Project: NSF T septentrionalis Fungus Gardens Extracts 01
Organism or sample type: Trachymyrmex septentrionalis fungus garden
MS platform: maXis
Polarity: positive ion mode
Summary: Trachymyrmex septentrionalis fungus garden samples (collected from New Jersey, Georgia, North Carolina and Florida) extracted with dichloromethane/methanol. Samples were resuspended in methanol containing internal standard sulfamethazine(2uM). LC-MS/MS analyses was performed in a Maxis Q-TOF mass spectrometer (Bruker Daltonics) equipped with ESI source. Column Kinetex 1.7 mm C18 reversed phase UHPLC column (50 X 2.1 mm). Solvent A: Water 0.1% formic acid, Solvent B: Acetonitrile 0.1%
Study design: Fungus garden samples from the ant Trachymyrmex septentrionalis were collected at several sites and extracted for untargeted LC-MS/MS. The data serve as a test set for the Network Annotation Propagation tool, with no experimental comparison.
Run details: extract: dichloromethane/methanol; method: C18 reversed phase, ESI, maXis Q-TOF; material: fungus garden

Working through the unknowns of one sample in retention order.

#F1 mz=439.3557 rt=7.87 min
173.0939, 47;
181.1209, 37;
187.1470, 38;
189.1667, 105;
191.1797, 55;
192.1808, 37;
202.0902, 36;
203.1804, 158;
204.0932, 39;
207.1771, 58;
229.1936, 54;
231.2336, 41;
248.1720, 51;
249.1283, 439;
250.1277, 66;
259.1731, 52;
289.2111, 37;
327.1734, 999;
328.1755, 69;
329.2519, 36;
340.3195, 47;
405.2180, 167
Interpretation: Ion formula C30H47O2+; adduct and structure open. A better scan would help confirm this. Much of the strong signal is not assigned to this ion.

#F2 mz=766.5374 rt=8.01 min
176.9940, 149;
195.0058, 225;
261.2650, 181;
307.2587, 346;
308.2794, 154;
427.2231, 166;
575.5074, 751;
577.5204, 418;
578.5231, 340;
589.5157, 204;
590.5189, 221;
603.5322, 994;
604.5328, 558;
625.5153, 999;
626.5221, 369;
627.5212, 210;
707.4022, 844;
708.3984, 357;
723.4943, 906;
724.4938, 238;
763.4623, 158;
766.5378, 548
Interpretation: Best ion formula, uncertain: C43H77NO8P+.

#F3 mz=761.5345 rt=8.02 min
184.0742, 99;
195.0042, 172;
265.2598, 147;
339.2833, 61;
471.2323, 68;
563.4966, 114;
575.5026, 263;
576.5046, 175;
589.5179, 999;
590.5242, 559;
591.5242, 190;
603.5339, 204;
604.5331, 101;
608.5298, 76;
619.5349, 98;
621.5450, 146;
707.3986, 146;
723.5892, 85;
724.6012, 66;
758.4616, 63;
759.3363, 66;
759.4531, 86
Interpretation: Best ion formula, uncertain: C41H78O10P+. A better scan would help confirm this.
Peaks: 195.0042 C5H8O6P+ | 575.5026 C37H67O4+ (C4H11O6P lost) | 589.5179 C38H69O4+ (C3H9O6P lost) | 590.5242 C38H70O4+• | 603.5339 C39H71O4+ (C2H7O6P lost) | 621.5450 C39H73O5+ (C2H5O5P lost)

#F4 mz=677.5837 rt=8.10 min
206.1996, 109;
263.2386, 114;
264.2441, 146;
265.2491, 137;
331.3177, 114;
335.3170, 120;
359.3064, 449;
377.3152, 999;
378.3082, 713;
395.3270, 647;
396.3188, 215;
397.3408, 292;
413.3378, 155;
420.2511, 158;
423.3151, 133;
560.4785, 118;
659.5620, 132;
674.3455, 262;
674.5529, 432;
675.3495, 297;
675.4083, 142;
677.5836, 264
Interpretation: Tentatively CCCCCC=CCC=CCCCCCCCCCC(=O)OC(CCCCCCCC)CCCCCCC(=O)NC(CCCN)C(=O)O or a related isomer (C41H76N2O5, [M+H]+). A better scan would help confirm this.
Peaks: 359.3064 C23H39N2O+ | 377.3152 C23H41N2O2+ | 395.3270 C23H43N2O3+ | 397.3408 C23H45N2O3+ | 413.3378 C23H45N2O4+ | 560.4785 C36H64O4+• | 677.5836 C41H77N2O5+ (precursor)
Chance of each structure for C41H76N2O5 [M+H]+: CCCCCC=CCC=CCCCCCCCCCC(=O)OC(CCCCCCCC)CCCCCCC(=O)NC(CCCN)C(=O)O, p=0.22 | CCCCCC=CCC=CCCCCCCCCCC(=O)OC(CCCCCCC)CCCCCCCC(=O)NC(CCCN)C(=O)O (in silico), p=0.03 | none of these, p=0.75

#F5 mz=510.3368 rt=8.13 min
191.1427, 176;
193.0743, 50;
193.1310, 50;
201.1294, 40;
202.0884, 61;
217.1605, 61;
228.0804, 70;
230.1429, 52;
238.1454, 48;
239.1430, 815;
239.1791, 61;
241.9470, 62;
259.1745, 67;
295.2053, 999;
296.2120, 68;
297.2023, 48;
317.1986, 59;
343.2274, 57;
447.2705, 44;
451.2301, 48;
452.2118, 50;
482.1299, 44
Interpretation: C35H44NO2+; most likely C35H40O2 as [M+NH4]+. No structure assigned.
Peaks: 191.1427 C13H19O+ | 228.0804 C17H10N+ | 239.1430 C17H19O+ | 239.1791 C18H23+ | 295.2053 C21H27O+

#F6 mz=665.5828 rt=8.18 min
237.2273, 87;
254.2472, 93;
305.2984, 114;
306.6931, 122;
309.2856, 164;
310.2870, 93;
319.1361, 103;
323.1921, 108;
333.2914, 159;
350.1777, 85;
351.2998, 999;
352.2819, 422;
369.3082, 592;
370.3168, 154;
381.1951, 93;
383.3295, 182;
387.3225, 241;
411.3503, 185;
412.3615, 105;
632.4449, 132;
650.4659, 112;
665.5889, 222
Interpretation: Ion formula C40H77N2O5+; adduct and structure open.

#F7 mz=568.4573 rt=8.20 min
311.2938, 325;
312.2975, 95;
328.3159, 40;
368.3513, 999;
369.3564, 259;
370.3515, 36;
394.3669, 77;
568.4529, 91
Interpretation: Best ion formula, uncertain: C33H62NO6+. A better scan would help confirm this.
Peaks: 311.2938 C20H39O2+ | 368.3513 C23H46NO2+ | 394.3669 C25H48NO2+ (C8H14O4 lost) | 568.4529 C33H62NO6+ (precursor)

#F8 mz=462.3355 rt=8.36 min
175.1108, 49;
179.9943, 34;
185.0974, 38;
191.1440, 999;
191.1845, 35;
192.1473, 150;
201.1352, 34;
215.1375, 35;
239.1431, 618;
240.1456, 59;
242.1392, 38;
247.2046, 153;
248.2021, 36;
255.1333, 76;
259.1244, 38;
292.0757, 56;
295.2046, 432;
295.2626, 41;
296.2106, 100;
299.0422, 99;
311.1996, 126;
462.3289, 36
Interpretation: C31H44NO2+; most likely C31H40O2 as [M+NH4]+. No structure assigned. A better scan would help confirm this.
Peaks: 175.1108 C12H15O+ | 239.1431 C17H19O+ | 247.2046 C17H27O+ | 295.2046 C21H27O+ (C10H17NO lost) | 295.2626 C19H35O2+ (C12H9N lost) | 311.1996 C21H27O2+ (C10H17N lost)

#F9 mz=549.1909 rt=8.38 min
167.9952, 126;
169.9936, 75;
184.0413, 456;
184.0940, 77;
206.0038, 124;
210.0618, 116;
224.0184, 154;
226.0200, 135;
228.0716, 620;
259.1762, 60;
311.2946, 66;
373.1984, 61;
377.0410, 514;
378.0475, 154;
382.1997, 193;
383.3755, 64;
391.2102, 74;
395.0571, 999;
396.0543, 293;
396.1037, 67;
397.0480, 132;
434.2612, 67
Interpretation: Best ion formula, uncertain: C27H37N2O4S3+.

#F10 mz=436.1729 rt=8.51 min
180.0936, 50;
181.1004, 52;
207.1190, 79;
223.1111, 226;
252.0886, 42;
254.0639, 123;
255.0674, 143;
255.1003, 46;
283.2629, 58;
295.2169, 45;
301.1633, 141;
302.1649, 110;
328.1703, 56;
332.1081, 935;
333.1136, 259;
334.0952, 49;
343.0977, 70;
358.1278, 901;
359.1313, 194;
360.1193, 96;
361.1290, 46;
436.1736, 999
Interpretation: Best ion formula, uncertain: C29H26NOS+.

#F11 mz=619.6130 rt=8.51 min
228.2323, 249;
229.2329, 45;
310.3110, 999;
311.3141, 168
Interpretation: Best ion formula, uncertain: C40H79N2O2+.
Peaks: 228.2323 C14H30NO+ | 310.3110 C20H40NO+

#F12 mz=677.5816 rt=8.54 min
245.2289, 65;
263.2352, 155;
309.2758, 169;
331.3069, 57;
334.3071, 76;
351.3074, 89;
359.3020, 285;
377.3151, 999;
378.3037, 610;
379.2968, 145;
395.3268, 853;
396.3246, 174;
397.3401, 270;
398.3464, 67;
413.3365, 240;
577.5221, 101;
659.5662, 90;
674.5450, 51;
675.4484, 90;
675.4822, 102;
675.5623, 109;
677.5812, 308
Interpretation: Tentatively CCCCCCCCC=CCCCCCCCC(=O)OC(C=CCCCCCCCC)CCCCCCC(=O)NC(CCCN)C(=O)O or a related isomer (C41H76N2O5, [M+H]+).
Peaks: 377.3151 C23H41N2O2+ | 379.2968 C22H39N2O3+ | 395.3268 C23H43N2O3+ | 397.3401 C23H45N2O3+ | 413.3365 C23H45N2O4+ | 577.5221 C40H67NO+• | 677.5812 C41H77N2O5+ (precursor)
Chance of each structure for C41H76N2O5 [M+H]+: CCCCCCCCC=CCCCCCCCC(=O)OC(C=CCCCCCCCC)CCCCCCC(=O)NC(CCCN)C(=O)O, p=0.24 | none of these, p=0.76

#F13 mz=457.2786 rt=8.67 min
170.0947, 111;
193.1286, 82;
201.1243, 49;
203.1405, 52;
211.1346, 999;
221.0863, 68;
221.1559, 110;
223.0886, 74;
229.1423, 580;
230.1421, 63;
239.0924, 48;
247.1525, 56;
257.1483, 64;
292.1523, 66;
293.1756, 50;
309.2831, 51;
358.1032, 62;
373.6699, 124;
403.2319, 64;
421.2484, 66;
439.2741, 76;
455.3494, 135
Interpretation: Best ion formula, uncertain: C24H41O8+.

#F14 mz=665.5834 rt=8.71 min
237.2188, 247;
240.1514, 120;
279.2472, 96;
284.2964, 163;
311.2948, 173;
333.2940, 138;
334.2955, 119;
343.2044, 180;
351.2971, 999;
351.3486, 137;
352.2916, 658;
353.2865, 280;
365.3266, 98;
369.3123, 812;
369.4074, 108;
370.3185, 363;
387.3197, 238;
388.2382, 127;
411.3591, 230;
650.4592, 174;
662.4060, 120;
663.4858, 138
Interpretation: Ion formula C40H77N2O5+; adduct and structure open. A better scan would help confirm this.

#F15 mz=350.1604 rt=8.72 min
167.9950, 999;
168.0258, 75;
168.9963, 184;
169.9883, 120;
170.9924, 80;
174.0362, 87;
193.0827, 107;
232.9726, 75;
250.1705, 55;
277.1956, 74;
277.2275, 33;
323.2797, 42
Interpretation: Tentative formulas, best first: C10H30N3O6P2+ (64% of fragment height).

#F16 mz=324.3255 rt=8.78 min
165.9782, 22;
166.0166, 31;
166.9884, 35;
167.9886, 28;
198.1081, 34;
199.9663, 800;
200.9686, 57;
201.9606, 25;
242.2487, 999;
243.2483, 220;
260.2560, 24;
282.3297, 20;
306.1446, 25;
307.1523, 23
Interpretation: C21H42NO+; most likely C21H41NO as [M+H]+. No structure assigned. Much of the strong signal is not assigned to this ion.

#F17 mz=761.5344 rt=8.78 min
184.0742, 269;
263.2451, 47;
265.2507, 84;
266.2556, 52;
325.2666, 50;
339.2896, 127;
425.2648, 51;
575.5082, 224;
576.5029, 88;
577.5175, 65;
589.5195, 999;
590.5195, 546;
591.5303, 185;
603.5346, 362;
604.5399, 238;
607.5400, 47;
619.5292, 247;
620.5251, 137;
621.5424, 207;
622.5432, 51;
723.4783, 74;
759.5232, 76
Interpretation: Best ion formula, uncertain: C41H78O10P+.
Peaks: 339.2896 C21H39O3+ | 425.2648 C20H42O7P+ | 577.5175 C37H69O4+ (C4H9O6P lost) | 589.5195 C38H69O4+ (C3H9O6P lost) | 603.5346 C39H71O4+ (C2H7O6P lost) | 604.5399 C39H72O4+• | 619.5292 C39H71O5+ (C2H7O5P lost) | 621.5424 C39H73O5+ (C2H5O5P lost)

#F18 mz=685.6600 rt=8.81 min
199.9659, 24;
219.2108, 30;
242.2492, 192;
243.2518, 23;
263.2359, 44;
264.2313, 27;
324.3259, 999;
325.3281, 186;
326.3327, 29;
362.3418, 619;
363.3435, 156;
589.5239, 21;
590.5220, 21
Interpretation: Tentative formulas, best first: C45H85N2O2+ (45% of fragment height). Under C45H85N2O2+: main product ions: 362.3418 C24H44NO+, 324.3259 C21H42NO+, 263.2359 C18H31O+.

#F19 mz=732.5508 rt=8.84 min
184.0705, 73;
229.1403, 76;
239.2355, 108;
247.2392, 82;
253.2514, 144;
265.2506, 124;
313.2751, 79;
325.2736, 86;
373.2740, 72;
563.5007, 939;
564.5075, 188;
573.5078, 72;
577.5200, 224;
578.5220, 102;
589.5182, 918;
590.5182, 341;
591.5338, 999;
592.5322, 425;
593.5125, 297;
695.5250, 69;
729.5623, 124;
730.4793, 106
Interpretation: Best ion formula, uncertain: C40H79NO8P+.
Peaks: 239.2355 C16H31O+ | 253.2514 C17H33O+ | 325.2736 C20H37O3+ | 373.2740 C24H37O3+ | 563.5007 C36H67O4+ (C4H12NO4P lost) | 577.5200 C37H69O4+ (C3H10NO4P lost) | 589.5182 C38H69O4+ (C2H10NO4P lost) | 591.5338 C38H71O4+ (C2H8NO4P lost) | 592.5322 C37H70NO4+ (C3H9O4P lost) | 593.5125 C37H69O5+ (C3H10NO3P lost)

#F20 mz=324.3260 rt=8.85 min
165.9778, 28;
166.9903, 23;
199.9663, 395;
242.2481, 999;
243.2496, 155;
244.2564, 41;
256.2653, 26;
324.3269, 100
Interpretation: C21H42NO+; most likely C21H41NO as [M+H]+. No structure assigned.
Peaks: 242.2481 C15H32NO+ (C6H10 lost) | 324.3269 C21H42NO+ (precursor)
Chance of each structure for C21H41NO [M+H]+: CCCCCCCCCCCCCCC(=O)NC1CCCCC1 (in silico), p=0.15 | none of these, p=0.85

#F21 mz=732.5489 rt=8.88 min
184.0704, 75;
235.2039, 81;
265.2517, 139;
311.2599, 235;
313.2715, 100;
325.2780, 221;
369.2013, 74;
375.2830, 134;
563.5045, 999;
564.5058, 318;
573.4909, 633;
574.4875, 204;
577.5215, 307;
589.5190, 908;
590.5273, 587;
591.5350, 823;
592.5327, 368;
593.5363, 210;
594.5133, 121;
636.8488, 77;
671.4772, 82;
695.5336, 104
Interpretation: Ion formula C40H79NO8P+; adduct and structure open. Class: Glycerophospholipids. A better scan would help confirm this.
Peaks: 265.2517 C18H33O+ | 311.2599 C22H33N+• | 563.5045 C36H67O4+ (C4H12NO4P lost) | 589.5190 C38H69O4+ (C2H10NO4P lost) | 590.5273 C34H73NO4P+ (C6H6O4 lost) | 591.5350 C38H71O4+ (C2H8NO4P lost)

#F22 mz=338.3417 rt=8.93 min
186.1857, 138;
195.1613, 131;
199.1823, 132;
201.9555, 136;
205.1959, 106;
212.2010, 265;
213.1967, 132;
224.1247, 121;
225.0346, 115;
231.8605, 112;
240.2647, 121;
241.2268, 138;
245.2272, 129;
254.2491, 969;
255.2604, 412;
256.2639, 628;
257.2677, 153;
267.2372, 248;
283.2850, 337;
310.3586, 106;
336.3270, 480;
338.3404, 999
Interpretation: Best ion formula, uncertain: C22H44NO+.
